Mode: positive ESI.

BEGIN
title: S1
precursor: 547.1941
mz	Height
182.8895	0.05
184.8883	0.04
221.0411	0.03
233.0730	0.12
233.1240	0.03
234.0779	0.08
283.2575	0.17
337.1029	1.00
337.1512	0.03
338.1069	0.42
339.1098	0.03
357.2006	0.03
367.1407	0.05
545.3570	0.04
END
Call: Candidate ion formulas, none certain: C23H35N2O11S+, score 0.08. Observed at 9.6 min.

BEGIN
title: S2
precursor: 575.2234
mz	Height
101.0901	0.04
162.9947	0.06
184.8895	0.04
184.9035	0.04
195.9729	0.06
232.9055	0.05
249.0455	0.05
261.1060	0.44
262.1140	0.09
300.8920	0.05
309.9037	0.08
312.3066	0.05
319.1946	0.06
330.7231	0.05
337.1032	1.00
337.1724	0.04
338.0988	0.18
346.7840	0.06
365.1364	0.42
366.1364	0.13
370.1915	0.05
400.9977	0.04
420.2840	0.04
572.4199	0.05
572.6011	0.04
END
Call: Likely formula C31H36O9 ([M+Na]+, ion C31H36NaO9+). A better scan would help confirm this. Observed at 10.0 min.
Fragment ions: 338.0988 = C16H18O8+•

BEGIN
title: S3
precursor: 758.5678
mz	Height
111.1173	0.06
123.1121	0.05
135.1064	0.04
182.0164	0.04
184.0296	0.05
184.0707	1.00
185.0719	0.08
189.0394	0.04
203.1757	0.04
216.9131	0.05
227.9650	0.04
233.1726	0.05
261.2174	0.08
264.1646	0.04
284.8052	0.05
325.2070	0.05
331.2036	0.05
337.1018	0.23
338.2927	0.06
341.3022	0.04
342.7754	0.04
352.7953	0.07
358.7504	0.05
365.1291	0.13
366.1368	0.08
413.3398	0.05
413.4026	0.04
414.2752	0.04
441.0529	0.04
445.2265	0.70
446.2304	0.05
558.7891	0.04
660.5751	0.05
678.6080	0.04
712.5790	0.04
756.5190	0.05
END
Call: Composition C42H81NO8P+; not identified further. Observed at 10.0 min.

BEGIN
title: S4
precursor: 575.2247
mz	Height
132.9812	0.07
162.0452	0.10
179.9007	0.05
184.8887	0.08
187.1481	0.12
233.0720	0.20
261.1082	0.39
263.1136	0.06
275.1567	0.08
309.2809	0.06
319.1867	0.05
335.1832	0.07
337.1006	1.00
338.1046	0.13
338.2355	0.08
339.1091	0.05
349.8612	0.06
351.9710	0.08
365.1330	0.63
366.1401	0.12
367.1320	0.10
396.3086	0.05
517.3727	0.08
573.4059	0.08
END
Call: Ion formula probably C31H36NaO9+. A better scan would help confirm this. Observed at 10.1 min.

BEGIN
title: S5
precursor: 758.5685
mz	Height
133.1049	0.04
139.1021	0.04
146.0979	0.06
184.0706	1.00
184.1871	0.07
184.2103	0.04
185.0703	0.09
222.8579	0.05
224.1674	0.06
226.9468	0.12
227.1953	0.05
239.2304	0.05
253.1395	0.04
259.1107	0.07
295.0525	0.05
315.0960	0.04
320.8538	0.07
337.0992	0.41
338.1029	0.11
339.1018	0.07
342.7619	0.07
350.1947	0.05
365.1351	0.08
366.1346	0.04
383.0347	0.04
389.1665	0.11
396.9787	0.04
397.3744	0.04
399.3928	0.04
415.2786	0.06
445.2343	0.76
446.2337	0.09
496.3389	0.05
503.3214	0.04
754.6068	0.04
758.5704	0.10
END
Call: Composition C42H81NO8P+; not identified further. Observed at 10.2 min.

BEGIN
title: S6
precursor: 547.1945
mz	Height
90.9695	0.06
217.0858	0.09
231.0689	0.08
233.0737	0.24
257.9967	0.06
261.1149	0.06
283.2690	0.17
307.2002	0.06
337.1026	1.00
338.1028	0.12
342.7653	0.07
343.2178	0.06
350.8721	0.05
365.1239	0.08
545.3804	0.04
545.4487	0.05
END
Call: Candidate ion formulas, none certain: C23H35N2O11S+, score 0.15. Observed at 10.2 min.

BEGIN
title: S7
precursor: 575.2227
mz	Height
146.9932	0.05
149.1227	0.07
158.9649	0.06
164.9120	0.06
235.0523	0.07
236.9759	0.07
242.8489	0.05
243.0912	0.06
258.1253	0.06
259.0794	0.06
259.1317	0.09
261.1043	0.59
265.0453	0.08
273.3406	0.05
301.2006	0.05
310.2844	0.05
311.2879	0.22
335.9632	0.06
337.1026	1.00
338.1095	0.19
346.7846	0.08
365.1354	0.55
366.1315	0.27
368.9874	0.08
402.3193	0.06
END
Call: Likely formula C31H36O9 ([M+Na]+, ion C31H36NaO9+). Observed at 10.6 min.
Fragment ions: 259.1317 = C16H19O3+; 265.0453 = C14H10NaO4+; 301.2006 = C16H29O5+; 366.1315 = C18H22O8+•

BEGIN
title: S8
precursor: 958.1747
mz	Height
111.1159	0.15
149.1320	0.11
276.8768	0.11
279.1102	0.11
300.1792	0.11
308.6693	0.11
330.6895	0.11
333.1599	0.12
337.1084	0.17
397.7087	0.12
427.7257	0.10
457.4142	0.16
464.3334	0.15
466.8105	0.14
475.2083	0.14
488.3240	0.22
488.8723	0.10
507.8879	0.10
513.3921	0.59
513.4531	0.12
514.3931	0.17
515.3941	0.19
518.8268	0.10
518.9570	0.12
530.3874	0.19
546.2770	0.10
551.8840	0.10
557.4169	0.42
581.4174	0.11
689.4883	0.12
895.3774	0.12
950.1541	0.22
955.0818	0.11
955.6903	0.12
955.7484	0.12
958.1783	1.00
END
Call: Low-mass fragments fit 149.1320 C11H17+, 111.1159 C8H15+. Observed at 10.8 min.

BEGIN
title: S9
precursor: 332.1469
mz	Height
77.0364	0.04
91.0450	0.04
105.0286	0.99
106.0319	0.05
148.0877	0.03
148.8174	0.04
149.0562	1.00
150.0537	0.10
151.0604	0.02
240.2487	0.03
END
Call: Composition C18H22NO5+; not identified further. A better scan would help confirm this. Some main peaks are unassigned, so the spectrum may be mixed. Observed at 11.7 min.

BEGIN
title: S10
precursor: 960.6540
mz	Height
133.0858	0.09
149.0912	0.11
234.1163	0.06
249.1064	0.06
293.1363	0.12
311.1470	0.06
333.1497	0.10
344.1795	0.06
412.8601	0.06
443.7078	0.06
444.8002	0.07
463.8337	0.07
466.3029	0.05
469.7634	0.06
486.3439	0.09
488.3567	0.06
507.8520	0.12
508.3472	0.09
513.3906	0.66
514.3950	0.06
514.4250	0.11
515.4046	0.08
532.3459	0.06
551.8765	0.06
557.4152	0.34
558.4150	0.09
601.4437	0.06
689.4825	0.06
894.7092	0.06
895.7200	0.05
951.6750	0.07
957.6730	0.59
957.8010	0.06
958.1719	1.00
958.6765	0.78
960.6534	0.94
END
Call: Low-mass fragments fit 149.0912 C5H13N2O3+, 133.0858 C6H13O3+. Observed at 11.9 min.

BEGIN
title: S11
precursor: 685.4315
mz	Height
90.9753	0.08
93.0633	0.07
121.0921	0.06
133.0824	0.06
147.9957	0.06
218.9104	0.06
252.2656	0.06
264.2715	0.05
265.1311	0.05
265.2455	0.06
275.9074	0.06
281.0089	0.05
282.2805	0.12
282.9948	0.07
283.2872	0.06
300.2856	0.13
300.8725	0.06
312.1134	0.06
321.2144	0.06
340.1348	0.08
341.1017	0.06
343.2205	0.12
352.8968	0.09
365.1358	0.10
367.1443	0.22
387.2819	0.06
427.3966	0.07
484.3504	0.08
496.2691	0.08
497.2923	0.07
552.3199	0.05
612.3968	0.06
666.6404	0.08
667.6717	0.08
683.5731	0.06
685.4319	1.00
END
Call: Ion formula probably C42H63NaO4P+. This ion alone may not settle the call. Observed at 12.5 min.

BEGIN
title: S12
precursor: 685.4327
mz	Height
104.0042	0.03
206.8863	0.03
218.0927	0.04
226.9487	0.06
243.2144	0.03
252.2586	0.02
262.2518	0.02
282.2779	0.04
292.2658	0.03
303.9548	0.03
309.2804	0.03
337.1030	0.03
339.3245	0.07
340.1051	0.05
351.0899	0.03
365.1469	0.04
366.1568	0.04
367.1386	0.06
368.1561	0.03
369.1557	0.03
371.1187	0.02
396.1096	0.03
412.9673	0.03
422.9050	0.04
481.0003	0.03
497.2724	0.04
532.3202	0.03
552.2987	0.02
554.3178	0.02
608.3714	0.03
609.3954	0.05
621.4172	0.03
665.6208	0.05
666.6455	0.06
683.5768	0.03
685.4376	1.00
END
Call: Composition C42H63NaO4P+; not identified further. This ion alone may not settle the call. Observed at 12.5 min.

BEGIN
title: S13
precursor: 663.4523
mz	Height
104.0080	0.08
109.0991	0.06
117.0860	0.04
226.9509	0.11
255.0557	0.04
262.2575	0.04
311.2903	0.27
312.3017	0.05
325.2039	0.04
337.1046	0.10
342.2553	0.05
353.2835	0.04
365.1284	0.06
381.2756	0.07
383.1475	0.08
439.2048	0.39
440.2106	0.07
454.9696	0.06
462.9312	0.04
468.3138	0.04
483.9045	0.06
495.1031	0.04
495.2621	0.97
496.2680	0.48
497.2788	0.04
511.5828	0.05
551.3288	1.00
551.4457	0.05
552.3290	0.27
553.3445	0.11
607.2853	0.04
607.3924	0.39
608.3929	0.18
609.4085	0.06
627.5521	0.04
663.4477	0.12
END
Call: [M+H]+ of C42H63O4P, probably Tris(2,4-di-tert-butylphenyl)phosphate, CC(C)(C)c1ccc(OP(=O)(Oc2ccc(C(C)(C)C)cc2C(C)(C)C)Oc2ccc(C(C)(C)C)cc2C(C)(C)C)c(C(C)(C)C)c1. Class: Organic phosphoric acids and derivatives. Observed at 12.5 min.
Structure candidates for C42H63O4P [M+H]+, most likely first: 79% Tris(2,4-di-tert-butylphenyl)phosphate, CC(C)(C)c1ccc(OP(=O)(Oc2ccc(C(C)(C)C)cc2C(C)(C)C)Oc2ccc(C(C)(C)C)cc2C(C)(C)C)c(C(C)(C)C)c1; 21% none of these
Fragment ions: 353.2835 = C25H37O+; 365.1284 = C22H22O3P+; 495.2621 = C30H40O4P+; 497.2788 = C30H42O4P+; 551.3288 = C34H48O4P+; 553.3445 = C34H50O4P+; 607.3924 = C38H56O4P+; 663.4477 = precursor

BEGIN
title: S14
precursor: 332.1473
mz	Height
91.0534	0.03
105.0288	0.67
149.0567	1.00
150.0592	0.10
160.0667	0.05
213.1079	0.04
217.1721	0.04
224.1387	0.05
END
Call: Ion formula probably C18H22NO5+. A better scan would help confirm this. Some main peaks are unassigned, so the spectrum may be mixed. Observed at 12.7 min.

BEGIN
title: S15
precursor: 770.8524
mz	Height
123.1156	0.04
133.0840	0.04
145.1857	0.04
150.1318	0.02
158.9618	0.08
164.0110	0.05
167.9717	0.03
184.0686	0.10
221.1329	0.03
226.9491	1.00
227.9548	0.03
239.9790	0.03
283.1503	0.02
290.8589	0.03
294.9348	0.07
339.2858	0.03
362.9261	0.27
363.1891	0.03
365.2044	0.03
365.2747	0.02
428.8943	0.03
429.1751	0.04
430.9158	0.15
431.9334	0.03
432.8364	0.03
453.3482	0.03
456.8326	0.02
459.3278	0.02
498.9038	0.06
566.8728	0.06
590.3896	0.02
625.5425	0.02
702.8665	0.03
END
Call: Likely salt cluster ion: C11H7O18F6Na10+. A better scan would help confirm this. Observed at 13.3 min.

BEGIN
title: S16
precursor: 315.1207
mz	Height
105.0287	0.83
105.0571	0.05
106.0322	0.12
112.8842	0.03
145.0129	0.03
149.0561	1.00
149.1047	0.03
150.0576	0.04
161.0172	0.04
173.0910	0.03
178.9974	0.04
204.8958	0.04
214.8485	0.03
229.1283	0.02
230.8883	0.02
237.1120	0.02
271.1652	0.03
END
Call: Composition C18H19O5+; not identified further. A better scan would help confirm this. Some main peaks are unassigned, so the spectrum may be mixed. Observed at 13.4 min.

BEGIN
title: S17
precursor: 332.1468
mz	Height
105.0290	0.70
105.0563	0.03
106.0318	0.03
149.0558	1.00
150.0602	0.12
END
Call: Ion formula probably C18H22NO5+. A better scan would help confirm this. Some main peaks are unassigned, so the spectrum may be mixed. Observed at 13.4 min.

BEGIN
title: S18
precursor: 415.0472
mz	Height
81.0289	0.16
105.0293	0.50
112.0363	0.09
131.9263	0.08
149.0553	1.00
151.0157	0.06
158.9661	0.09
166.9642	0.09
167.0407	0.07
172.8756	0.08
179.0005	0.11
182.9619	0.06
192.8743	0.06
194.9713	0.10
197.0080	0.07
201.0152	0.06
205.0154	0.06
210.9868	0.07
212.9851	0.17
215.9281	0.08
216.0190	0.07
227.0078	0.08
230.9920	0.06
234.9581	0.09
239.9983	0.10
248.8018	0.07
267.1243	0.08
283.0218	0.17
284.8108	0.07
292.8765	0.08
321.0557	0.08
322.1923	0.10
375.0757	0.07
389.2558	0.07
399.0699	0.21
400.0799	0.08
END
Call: Ion formula probably C15H16ClN4O6S+. Observed at 13.6 min.
Structure candidates for C15H15ClN4O6S [M+H]+, most likely first: 47% CCOC(=O)c1ccccc1S(=O)(=O)NC(=O)Nc1nc(Cl)cc(OC)n1; 53% none of these
Fragment ions: 105.0293 = C2H5N2O3+; 149.0553 = C4H9N2O4+; 151.0157 = C5H8ClO3+; 158.9661 = C6H4ClOS+; 182.9619 = C3H4ClN2O3S+; 197.0080 = C8H5O6+; 201.0152 = C5H10ClO6+; 239.9983 = C9H7ClN3OS+; 283.0218 = C10H8ClN4O4+

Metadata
MS platform: maXis
Study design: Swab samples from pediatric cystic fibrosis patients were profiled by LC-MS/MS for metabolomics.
Run type: blank
Method: maXis LC-MS/MS
Study: Pediatric CF samples
